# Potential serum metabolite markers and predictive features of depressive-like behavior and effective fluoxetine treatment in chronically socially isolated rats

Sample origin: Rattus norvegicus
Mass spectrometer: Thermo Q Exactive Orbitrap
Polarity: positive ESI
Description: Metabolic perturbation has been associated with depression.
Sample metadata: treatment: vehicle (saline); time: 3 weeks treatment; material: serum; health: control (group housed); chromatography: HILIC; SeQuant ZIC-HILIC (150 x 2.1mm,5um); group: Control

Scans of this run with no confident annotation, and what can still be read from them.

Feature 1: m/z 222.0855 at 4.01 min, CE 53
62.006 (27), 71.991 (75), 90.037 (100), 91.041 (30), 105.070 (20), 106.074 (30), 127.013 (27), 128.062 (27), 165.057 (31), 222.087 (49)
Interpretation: Composition C13H15ClN+; not identified further. What was isolated is the M+2 isotope of that ion. The spectrum may be mixed.

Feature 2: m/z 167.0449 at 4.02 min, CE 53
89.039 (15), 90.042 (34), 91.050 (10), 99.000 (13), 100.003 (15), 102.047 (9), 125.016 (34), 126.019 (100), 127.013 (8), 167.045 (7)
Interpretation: Composition C9H9ClN+; not identified further. What was isolated is the M+1 isotope of that ion.

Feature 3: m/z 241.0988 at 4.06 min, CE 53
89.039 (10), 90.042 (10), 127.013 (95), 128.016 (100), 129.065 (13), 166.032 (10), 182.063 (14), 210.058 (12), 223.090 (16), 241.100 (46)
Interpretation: Best ion formula, uncertain: C11H15N2O4+. What was isolated is the M+2 isotope of that ion.

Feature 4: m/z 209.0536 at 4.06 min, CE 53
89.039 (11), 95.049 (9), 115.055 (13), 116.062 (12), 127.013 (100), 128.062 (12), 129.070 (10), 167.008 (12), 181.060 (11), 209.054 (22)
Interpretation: Composition C12H12ClO+; not identified further. What was isolated is the M+2 isotope of that ion.

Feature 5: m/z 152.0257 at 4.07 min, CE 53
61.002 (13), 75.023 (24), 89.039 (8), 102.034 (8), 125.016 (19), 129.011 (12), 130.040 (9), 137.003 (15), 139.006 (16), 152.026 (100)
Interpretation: Mass differences fit HCN to 125.016. No formula scored well. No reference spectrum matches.

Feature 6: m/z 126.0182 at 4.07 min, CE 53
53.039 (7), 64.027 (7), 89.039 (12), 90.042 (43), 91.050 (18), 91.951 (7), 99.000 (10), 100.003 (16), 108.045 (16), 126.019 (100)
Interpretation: Composition C7H6Cl+; not identified further. What was isolated is the M+1 isotope of that ion.

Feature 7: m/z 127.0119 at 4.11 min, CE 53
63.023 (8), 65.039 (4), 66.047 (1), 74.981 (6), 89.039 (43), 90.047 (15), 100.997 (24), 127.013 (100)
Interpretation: Composition C7H6Cl+; not identified further. What was isolated is the M+2 isotope of that ion.

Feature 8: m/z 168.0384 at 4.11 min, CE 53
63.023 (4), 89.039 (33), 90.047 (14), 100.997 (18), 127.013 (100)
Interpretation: Composition C9H9ClN+; not identified further. What was isolated is the M+2 isotope of that ion.

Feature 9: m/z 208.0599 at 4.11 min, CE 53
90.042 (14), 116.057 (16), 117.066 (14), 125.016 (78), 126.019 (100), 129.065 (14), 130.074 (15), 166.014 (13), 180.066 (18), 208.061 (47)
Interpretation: Composition C12H12ClO+; not identified further. What was isolated is the M+1 isotope of that ion.

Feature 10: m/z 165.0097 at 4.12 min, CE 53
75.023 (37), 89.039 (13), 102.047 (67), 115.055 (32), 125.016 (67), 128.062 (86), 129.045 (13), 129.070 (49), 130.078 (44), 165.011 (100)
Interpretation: No formula scored well. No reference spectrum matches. The spectrum may be mixed.

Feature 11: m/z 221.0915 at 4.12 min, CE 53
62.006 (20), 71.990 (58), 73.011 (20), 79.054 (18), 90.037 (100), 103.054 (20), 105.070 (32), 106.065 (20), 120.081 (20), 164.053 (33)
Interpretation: Best ion formula, uncertain: C13H15ClN+. What was isolated is the M+1 isotope of that ion. The spectrum may be mixed.

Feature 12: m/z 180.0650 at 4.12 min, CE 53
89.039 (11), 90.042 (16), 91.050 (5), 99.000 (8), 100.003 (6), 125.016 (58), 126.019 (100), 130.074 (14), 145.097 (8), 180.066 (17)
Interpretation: Composition C11H12Cl+; not identified further. What was isolated is the M+1 isotope of that ion.

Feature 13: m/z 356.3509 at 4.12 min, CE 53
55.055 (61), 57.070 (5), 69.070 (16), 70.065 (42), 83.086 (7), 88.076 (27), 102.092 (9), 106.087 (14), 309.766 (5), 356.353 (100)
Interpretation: Tentatively n-oleyldiethanolamine, CCCCCCCCC=CCCCCCCCCN(CCO)CCO or a related isomer (C22H45NO2, [M+H]+).
Possible structures for C22H45NO2 [M+H]+ (probability): n-oleyldiethanolamine, CCCCCCCCC=CCCCCCCCCN(CCO)CCO (0.69) | none of these (0.31)
Annotated peaks: 55.055 C4H7+ | 57.070 C4H9+ | 69.070 C5H9+ | 70.065 C4H8N+ | 83.086 C6H11+ | 88.076 C4H10NO+ | 102.092 C5H12NO+ | 106.087 C4H12NO2+ | 356.353 C22H46NO2+ precursor

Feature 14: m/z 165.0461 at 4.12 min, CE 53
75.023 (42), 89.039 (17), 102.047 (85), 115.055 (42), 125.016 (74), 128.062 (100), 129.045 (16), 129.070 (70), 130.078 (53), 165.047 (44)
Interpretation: Composition C10H10Cl+; not identified further. The spectrum may be mixed.
Possible structures for C10H11ClO [M+H-H2O]+ (probability): 1-(4-chlorophenyl)cyclobutan-1-ol, OC1(c2ccc(Cl)cc2)CCC1 (0.15) | 1-(2-chlorophenyl)cyclobutan-1-ol, OC1(c2ccccc2Cl)CCC1 (0.05) | none of these (0.80)
Annotated peaks: 89.039 C7H5+ loss of C3H5Cl | 102.047 C8H6+• | 115.055 C9H7+ loss of CH3Cl | 125.016 C7H6Cl+ loss of C3H4 | 129.070 C10H9+ loss of HCl | 130.078 C10H10+• | 165.047 C10H10Cl+ precursor

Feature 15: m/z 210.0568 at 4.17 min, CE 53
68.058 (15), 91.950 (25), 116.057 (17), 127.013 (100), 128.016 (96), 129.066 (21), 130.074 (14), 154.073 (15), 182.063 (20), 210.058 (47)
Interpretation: Probably not a sample metabolite as such: iron adduct ion, FeC9H16NO+. This scan alone may not settle the call.

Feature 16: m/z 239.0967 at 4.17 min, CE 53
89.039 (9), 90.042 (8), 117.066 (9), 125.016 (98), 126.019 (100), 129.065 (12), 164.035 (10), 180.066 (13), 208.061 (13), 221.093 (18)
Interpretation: No formula scored well. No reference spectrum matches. The spectrum may be mixed.

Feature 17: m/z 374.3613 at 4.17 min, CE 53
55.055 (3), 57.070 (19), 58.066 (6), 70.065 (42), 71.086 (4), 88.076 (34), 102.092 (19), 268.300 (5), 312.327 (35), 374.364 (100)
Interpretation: Best ion formula, uncertain: C22H48NO3+.
Possible structures for C22H47NO3 [M+H]+ (probability): 2-[hexadecyl-[2-(2-hydroxyethoxy)ethyl]amino]ethanol, CCCCCCCCCCCCCCCCN(CCO)CCOCCO (0.50) | none of these (0.50)
Annotated peaks: 55.055 C4H7+ | 57.070 C4H9+ | 58.066 C3H8N+ | 70.065 C4H8N+ | 71.086 C5H11+ | 88.076 C4H10NO+ | 102.092 C5H12NO+ | 312.327 C20H42NO+ loss of C2H6O2 | 374.364 C22H48NO3+ precursor

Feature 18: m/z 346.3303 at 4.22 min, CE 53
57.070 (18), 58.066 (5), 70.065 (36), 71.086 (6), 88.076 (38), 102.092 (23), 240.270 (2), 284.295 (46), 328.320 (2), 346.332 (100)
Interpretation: Tentatively 2-[2-(2-hydroxyethoxy)ethyl-tetradecylamino]ethanol, CCCCCCCCCCCCCCN(CCO)CCOCCO or a related isomer (C20H43NO3, [M+H]+).
Possible structures for C20H43NO3 [M+H]+ (probability): 2-[2-(2-hydroxyethoxy)ethyl-tetradecylamino]ethanol, CCCCCCCCCCCCCCN(CCO)CCOCCO (0.52) | none of these (0.48)
Annotated peaks: 57.070 C4H9+ | 58.066 C3H8N+ | 70.065 C4H8N+ | 71.086 C5H11+ | 88.076 C4H10NO+ | 102.092 C5H12NO+ | 240.270 C16H34N+ | 284.295 C18H38NO+ loss of C2H6O2 | 346.332 C20H44NO3+ precursor

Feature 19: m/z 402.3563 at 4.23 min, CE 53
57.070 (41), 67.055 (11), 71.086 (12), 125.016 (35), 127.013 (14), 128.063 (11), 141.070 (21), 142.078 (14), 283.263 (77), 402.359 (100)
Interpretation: Composition C23H48NO4+; not identified further. This scan alone may not settle the call.
Possible structures for C23H48NO4 [M]+ (probability): 2-hexadecanoyloxyethyl-bis(2-hydroxyethyl)-methylazanium, CCCCCCCCCCCCCCCC(=O)OCC[N+](C)(CCO)CCO (0.33) | none of these (0.67)
Annotated peaks: 57.070 C4H9+ | 67.055 C5H7+ | 71.086 C5H11+ | 283.263 C18H35O2+ | 402.359 C23H48NO4+ precursor

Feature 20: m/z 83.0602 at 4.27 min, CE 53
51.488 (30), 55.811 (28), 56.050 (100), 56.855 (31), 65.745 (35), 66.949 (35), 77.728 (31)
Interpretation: Composition C4H7N2+; not identified further. This scan alone may not settle the call. Much of the strong signal is not assigned to this ion.

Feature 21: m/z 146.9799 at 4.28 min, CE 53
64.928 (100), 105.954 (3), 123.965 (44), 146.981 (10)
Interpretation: Likely inorganic or metal-containing ion.

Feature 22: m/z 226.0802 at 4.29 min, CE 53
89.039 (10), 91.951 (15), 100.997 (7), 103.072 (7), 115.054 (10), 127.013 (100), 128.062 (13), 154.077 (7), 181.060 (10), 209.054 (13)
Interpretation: Composition C12H15ClNO+; not identified further. What was isolated is the M+2 isotope of that ion.

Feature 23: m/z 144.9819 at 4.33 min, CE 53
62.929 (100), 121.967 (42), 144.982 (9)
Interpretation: Likely inorganic or metal-containing ion.

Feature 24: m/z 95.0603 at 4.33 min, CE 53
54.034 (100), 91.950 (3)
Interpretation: Composition C5H7N2+; not identified further.
Annotated peaks: 54.034 C3H4N+ loss of C2H3N

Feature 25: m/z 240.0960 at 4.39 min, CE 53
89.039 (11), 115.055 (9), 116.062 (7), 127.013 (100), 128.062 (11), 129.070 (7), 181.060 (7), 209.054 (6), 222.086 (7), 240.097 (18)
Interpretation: Composition C13H17ClNO+; not identified further. What was isolated is the M+2 isotope of that ion.

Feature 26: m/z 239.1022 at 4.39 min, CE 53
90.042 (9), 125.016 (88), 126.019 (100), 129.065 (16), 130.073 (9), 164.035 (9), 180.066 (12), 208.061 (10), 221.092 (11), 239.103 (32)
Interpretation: Composition C13H17ClNO+; not identified further. What was isolated is the M+1 isotope of that ion.

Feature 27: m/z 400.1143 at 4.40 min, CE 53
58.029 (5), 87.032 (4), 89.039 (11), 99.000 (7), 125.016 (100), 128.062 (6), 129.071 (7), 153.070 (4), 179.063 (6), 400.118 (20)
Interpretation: Candidate ion formulas, none certain: C18H23ClNO7+ (80% of fragment height); C17H23NO8P+ (80% of fragment height). Assuming C18H23ClNO7+: peaks explained: 179.063 C11H12Cl+, 153.070 C12H9+, 129.071 C10H9+, 125.016 C7H6Cl+, 99.000 C5H4Cl+, 89.039 C7H5+. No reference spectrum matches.

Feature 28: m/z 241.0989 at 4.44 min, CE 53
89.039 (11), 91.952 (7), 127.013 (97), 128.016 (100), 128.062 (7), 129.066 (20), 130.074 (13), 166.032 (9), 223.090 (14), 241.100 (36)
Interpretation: Probably not a sample metabolite as such: iron adduct ion, FeC10H21N2O+. This scan alone may not settle the call.

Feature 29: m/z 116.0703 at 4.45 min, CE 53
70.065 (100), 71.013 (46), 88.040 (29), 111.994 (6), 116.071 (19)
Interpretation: C5H10NO2+; most likely C5H9NO2 as [M+H]+. No structure assigned.
Possible structures for C5H9NO2 [M+H]+ (probability): Proline, O=C(O)C1CCCN1 (0.41) | none of these (0.59)
Annotated peaks: 70.065 C4H8N+ loss of CH2O2 | 71.013 C3H3O2+ loss of C2H7N | 88.040 C3H6NO2+ loss of C2H4 | 116.071 C5H10NO2+ precursor

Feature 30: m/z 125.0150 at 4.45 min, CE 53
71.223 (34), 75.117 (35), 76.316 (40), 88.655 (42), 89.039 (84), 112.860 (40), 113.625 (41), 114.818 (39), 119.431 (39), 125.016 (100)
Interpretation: Composition C7H6Cl+; not identified further. This scan alone may not settle the call. Much of the strong signal is not assigned to this ion.

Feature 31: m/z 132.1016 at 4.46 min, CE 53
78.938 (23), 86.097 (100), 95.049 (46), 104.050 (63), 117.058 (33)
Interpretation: C6H14NO2+; most likely C6H13NO2 as [M+H]+. No structure assigned.

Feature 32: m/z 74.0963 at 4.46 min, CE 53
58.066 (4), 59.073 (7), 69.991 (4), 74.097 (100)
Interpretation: C4H12N+; most likely C4H11N as [M+H]+. No structure assigned.
Possible structures (probability): N,N-Dimethylethylamine, CCN(C)C as [M+H]+ (0.36) | Tetramethylammonium, C[N+](C)(C)C as [M]+ (0.17) | Sec-Butylamine, CCC(C)N as [M+H]+ (0.12) | Diethylamine, CCNCC as [M+H]+ (0.09) | none of these (0.26)
Annotated peaks: 58.066 C3H8N+ loss of CH4 | 74.097 C4H12N+ precursor

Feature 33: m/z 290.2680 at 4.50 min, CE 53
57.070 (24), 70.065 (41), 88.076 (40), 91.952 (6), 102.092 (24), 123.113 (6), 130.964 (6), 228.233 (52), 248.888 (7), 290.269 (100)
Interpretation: Tentatively 2-[decyl-[2-(2-hydroxyethoxy)ethyl]amino]ethanol, CCCCCCCCCCN(CCO)CCOCCO or a related isomer (C16H35NO3, [M+H]+).
Possible structures for C16H35NO3 [M+H]+ (probability): 2-[decyl-[2-(2-hydroxyethoxy)ethyl]amino]ethanol, CCCCCCCCCCN(CCO)CCOCCO (0.67) | none of these (0.33)
Annotated peaks: 57.070 C4H9+ | 70.065 C4H8N+ | 88.076 C4H10NO+ | 102.092 C5H12NO+ | 228.233 C14H30NO+ loss of C2H6O2 | 290.269 C16H36NO3+ precursor

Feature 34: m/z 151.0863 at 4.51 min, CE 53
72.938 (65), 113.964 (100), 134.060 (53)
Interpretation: C8H11N2O+; most likely C8H10N2O as [M+H]+. No structure assigned.
